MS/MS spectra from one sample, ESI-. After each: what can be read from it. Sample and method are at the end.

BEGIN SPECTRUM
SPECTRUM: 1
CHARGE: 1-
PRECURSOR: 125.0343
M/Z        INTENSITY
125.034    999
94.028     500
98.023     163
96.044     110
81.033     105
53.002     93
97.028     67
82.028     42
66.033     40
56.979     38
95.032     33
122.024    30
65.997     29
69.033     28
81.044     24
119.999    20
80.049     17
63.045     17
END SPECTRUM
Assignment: C5H5N2O2-; most likely C5H6N2O2 as [M-H]-. No structure assigned. Retention time: 11.8 min. Energy setting: 30.

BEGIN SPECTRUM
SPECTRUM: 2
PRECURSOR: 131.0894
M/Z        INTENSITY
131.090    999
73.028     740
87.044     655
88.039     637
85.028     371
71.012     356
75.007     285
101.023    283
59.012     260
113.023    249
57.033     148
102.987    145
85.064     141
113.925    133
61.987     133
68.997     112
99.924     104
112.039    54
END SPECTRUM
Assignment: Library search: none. Formula: undetermined. The spectrum may be mixed. Retention time: 11.7 min. Energy setting: 30.

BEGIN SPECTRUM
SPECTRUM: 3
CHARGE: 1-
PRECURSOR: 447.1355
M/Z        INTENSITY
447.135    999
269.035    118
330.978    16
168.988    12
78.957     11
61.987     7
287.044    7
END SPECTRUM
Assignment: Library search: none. Candidate ion formulas, none certain: C14H28N2O12P- 0.18. Retention time: 11.8 min. Energy setting: 30.

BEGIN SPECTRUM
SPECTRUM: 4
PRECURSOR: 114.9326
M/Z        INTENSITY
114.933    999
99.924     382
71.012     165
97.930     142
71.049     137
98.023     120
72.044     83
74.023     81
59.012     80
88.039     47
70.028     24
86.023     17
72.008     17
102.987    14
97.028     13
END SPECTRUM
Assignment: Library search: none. Formula: undetermined. The spectrum may be mixed. Retention time: 11.7 min. Energy setting: 30.

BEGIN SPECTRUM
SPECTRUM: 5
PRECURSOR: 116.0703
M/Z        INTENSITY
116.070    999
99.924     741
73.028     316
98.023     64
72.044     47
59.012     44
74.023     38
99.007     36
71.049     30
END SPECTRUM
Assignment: The ion is C5H10NO2-. Retention time: 11.8 min. Energy setting: 30.

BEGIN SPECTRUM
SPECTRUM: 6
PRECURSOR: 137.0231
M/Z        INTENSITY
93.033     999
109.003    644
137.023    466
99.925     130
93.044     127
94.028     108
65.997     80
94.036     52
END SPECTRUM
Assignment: C7H5O3-; most likely C7H6O3 as [M-H]-. No structure assigned. The spectrum may be mixed. Retention time: 11.8 min. Energy setting: 30.

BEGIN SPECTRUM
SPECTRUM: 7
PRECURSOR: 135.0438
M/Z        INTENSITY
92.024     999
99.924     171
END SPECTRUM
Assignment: C8H7O2-; most likely C8H8O2 as [M-H]-. No structure assigned. Estimated probability 0.87. The spectrum may be mixed. Retention time: 11.7 min. Energy setting: 30.
Chance of each structure for C8H8O2 [M-H]-: 12% Phenylacetic acid, O=C(O)Cc1ccccc1; 7% 4-Hydroxyacetophenone, CC(=O)c1ccc(O)cc1; 6% 3-Hydroxyacetophenone, CC(=O)c1cccc(O)c1; 4% CC(O)=C1C=CC=CC1=O; 3% 4-Methylbenzoic acid, Cc1ccc(C(=O)O)cc1; 68% something else

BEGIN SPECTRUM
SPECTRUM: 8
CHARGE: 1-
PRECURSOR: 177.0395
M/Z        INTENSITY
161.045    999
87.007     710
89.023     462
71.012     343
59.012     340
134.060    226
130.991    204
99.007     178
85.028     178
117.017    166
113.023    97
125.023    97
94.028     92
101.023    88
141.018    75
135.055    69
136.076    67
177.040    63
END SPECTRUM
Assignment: The ion is C6H9O6-. A better scan would help confirm this. Estimated probability 0.98. Retention time: 11.8 min. Energy setting: 30.
Fragment ions: 177.040 C6H9O6- (precursor); 141.018 C6H5O4- (loss of 2 H2O); 117.017 C4H5O4- (loss of C2H4O2); 113.023 C5H5O3- (loss of CH2O2 + H2O); 101.023 C4H5O3- (loss of C2H4O3); 99.007 C4H3O3- (loss of C2H6O3); 89.023 C3H5O3- (loss of C3H4O3); 87.007 C3H3O3- (loss of C3H6O3); 85.028 C4H5O2- (loss of C2H4O4); 71.012 C3H3O2- (loss of C3H6O4); 59.012 C2H3O2- (loss of C4H6O4)

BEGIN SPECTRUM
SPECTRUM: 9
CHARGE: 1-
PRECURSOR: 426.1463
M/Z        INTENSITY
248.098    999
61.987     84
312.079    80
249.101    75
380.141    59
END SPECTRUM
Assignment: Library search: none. Candidate ion formulas, none certain: C22H24N3O4S- 0.61. Retention time: 11.8 min. Energy setting: 30.

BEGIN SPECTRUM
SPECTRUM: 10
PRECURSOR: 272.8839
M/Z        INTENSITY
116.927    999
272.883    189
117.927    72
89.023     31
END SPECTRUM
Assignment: Reads as inorganic or metal-containing ion. A better scan would help confirm this. Estimated probability 0.78. Retention time: 11.7 min. Energy setting: 30.

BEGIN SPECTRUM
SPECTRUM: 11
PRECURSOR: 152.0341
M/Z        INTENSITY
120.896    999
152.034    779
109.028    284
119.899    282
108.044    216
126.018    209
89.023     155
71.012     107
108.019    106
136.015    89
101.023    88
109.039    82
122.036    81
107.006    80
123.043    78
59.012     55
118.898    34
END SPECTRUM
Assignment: Best ion formula, uncertain: C7H6NO3-. Retention time: 11.8 min. Energy setting: 30.

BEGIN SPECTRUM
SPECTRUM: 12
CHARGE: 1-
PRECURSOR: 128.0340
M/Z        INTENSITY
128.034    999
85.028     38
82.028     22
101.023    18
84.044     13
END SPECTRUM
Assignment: The ion is C5H6NO3-. A better scan would help confirm this. Estimated probability 0.90. Retention time: 11.7 min. Energy setting: 30.
Fragment ions: 128.034 C5H6NO3- (precursor); 101.023 C4H5O3- (loss of HCN); 85.028 C4H5O2- (loss of HNCO); 84.044 C4H6NO- (loss of CO2); 82.028 C4H4NO- (loss of CH2O2)

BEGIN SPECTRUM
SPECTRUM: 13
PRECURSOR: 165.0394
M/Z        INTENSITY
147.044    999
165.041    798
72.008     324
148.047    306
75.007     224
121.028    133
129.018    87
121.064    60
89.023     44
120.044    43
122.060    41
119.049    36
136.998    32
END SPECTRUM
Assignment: The ion is C5H9O6-. The spectrum may be mixed. Retention time: 11.8 min. Energy setting: 30.

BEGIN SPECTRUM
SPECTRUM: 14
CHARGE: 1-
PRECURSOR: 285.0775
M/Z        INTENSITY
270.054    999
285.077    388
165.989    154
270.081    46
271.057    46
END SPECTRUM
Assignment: Likely iron adduct ion: FeC13H20NONa-. Estimated probability 0.64. Retention time: 11.7 min. Energy setting: 30.

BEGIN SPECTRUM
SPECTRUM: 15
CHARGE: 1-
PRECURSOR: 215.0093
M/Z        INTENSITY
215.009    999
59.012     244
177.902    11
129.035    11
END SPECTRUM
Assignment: Reads as inorganic or metal-containing ion. A better scan would help confirm this. Estimated probability 0.78. Retention time: 11.7 min. Energy setting: 30.

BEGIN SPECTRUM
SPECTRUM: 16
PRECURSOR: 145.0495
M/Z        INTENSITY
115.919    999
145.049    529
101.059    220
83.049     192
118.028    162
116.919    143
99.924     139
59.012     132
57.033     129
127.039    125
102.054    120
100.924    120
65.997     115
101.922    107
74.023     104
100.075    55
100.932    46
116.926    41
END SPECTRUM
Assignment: Best ion formula, uncertain: C6H9O4-. The spectrum may be mixed. Retention time: 11.8 min. Energy setting: 30.

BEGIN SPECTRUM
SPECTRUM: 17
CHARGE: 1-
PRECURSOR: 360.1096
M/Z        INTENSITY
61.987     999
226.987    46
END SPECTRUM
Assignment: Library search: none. Candidate ion formulas, none certain: C15H22NO7S- 0.36. Retention time: 11.8 min. Energy setting: 30.

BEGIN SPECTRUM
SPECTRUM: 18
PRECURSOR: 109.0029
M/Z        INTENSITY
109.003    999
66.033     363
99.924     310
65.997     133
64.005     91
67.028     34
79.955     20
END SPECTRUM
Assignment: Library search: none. Formula: undetermined. Neutral losses: HNCO to 65.997. Retention time: 11.7 min. Energy setting: 30.

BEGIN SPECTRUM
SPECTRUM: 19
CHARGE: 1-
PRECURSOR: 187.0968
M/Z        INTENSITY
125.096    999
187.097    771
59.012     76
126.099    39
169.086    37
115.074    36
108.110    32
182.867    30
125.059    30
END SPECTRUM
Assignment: [M-H]- of C9H16O4; best candidate, uncertain: Azelaic acid, O=C(O)CCCCCCCC(=O)O. Likely class: Fatty Acyls. Estimated probability 0.53. Retention time: 11.8 min. Energy setting: 30.
Chance of each structure for C9H16O4 [M-H]-: 53% Azelaic acid, O=C(O)CCCCCCCC(=O)O; 6% 3-ethylheptanedioic acid, CCC(CCCC(=O)O)CC(=O)O; 5% 3,4-dimethylheptanedioic acid, CC(CCC(=O)O)C(C)CC(=O)O; 36% something else
Fragment ions: 187.097 C9H15O4- (precursor); 125.096 C8H13O- (loss of CH2O3); 59.012 C2H3O2- (loss of C7H12O2)

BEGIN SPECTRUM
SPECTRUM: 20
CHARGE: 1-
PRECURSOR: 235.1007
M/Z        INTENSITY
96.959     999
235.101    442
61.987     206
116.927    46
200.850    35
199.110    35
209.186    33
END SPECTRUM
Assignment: Best ion formula, uncertain: C10H19O4S-. A better scan would help confirm this. Estimated probability 0.74. Retention time: 11.8 min. Energy setting: 30.
Fragment ions: 235.101 C10H19O4S- (precursor); 96.959 HO4S- (loss of C10H18)

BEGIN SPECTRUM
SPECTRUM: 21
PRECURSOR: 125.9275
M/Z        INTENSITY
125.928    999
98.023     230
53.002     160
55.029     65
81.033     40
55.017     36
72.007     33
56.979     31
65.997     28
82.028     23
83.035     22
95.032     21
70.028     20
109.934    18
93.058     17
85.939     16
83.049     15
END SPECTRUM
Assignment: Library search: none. Formula: undetermined. The spectrum may be mixed. Retention time: 11.8 min. Energy setting: 30.

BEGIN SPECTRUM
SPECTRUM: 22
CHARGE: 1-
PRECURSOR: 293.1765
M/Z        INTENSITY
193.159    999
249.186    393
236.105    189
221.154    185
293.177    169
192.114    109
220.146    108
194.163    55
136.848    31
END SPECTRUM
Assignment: C17H25O4-; most likely C17H26O4 as [M-H]-. No structure assigned. Estimated probability 0.82. Retention time: 11.8 min. Energy setting: 30.
Fragment ions: 249.186 C16H25O2- (loss of CO2); 221.154 C14H21O2- (loss of C3H4O2); 193.159 C13H21O- (loss of C4H4O3)

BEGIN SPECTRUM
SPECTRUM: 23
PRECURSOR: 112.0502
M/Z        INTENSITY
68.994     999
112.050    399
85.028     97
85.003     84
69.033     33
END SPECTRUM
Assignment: Best ion formula, uncertain: C4H6N3O-. The spectrum may be mixed. Retention time: 11.8 min. Energy setting: 30.

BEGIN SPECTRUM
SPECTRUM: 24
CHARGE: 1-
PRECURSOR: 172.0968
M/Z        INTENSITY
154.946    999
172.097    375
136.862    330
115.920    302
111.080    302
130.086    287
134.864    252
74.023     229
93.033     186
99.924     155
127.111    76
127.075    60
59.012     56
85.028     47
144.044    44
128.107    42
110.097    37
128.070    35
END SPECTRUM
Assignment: C8H14NO3-; most likely C8H15NO3 as [M-H]-. No structure assigned. Much of the strong signal is not assigned to this ion. The spectrum may be mixed. Retention time: 11.7 min. Energy setting: 30.

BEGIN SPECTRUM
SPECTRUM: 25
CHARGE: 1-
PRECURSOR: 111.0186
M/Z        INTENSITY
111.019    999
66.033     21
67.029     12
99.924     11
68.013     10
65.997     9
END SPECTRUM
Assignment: C4H3N2O2-; most likely C4H4N2O2 as [M-H]-. No structure assigned. Retention time: 11.7 min. Energy setting: 30.

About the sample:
Source: Mus musculus
MS platform: Thermo Q Exactive Orbitrap
Time: day 21 after surgery
Treatment: unilateral ischemia-reperfusion (UIR)
Material: kidney
Strain: C57BL/6
Method: negative mode
Sample: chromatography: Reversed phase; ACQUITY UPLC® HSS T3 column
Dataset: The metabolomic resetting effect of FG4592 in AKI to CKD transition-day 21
